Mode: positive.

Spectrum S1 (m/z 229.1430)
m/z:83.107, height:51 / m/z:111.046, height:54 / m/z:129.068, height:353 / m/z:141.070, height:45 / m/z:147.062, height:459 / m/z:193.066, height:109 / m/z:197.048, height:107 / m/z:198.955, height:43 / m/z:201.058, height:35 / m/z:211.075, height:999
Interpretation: Composition C12H21O4+; not identified further. A better scan would help confirm this. Some main peaks are unassigned, so the spectrum may be mixed. Eluted at 981 s.

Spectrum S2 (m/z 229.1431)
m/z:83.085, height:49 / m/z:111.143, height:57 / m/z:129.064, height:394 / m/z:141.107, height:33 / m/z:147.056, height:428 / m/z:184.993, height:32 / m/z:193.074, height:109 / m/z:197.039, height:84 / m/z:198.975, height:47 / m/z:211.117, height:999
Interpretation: Composition C12H21O4+; not identified further. A better scan would help confirm this. Some main peaks are unassigned, so the spectrum may be mixed. Eluted at 983 s.

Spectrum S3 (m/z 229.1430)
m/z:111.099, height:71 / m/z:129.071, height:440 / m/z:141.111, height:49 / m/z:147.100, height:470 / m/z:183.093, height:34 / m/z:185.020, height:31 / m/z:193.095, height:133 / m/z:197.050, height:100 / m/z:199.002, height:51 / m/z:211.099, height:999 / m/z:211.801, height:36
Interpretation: Ion formula probably C12H21O4+. A better scan would help confirm this. Some main peaks are unassigned, so the spectrum may be mixed. Eluted at 982 s.

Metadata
Organism: Homo sapiens
Instrument: LTQ Orbitrap Velos (Thermo Scientific)
Material: maternal plasma
Study: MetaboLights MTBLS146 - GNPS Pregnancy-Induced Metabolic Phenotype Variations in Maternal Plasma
Tags: Homo sapiens
MassIVE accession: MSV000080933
